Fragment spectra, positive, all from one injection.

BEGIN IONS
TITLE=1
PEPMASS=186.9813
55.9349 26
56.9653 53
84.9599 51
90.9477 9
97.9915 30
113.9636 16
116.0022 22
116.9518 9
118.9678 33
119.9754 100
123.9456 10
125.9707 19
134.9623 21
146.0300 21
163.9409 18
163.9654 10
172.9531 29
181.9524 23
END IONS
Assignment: Likely inorganic or metal-containing ion. Estimated probability 0.80. RT 0.6 min.

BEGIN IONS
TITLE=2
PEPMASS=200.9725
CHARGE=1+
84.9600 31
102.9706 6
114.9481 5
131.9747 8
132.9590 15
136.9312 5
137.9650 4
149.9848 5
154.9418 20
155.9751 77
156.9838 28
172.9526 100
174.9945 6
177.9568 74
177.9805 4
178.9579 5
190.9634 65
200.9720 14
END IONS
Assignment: Likely inorganic or metal-containing ion. Estimated probability 0.80. RT 0.6 min.

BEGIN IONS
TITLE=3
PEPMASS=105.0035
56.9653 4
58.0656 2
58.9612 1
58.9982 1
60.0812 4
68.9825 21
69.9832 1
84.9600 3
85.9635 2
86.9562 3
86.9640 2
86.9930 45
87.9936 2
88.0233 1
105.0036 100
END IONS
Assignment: Probably not a sample metabolite as such: magnesium adduct ion, MgCH5O4+. This scan alone may not settle the call. Estimated probability 0.90. RT 0.6 min.

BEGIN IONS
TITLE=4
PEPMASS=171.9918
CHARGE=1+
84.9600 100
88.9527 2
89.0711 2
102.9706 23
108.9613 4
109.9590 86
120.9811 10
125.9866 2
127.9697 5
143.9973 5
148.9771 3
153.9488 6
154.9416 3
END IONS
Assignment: Likely inorganic or metal-containing ion. Estimated probability 0.80. RT 0.6 min.

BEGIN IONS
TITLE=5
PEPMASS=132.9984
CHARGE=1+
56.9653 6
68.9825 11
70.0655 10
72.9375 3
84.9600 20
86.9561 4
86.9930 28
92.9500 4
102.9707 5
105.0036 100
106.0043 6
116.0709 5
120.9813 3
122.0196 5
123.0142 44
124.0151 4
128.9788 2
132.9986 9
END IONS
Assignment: Probably not a sample metabolite as such: magnesium adduct ion, MgC2H5O5+. Estimated probability 0.75. RT 0.6 min.

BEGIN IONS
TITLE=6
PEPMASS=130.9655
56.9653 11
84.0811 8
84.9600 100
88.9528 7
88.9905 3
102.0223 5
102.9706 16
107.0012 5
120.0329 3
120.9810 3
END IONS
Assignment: Likely inorganic or metal-containing ion. Estimated probability 0.80. RT 0.6 min.

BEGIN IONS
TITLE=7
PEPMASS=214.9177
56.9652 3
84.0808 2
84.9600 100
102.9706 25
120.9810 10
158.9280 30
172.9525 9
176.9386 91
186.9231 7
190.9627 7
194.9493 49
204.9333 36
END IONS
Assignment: Likely inorganic or metal-containing ion. Estimated probability 0.80. RT 0.6 min.

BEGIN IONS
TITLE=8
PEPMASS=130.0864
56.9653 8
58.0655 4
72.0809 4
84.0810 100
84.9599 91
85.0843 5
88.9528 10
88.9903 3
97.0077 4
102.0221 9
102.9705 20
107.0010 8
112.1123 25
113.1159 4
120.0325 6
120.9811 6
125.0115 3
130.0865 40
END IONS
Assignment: Ion formula C6H12NO2+; adduct and structure open. This scan alone may not settle the call. RT 0.6 min.

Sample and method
Run type: pooled QC
Method: positive mode, data-dependent MS2, Q Exactive
Title: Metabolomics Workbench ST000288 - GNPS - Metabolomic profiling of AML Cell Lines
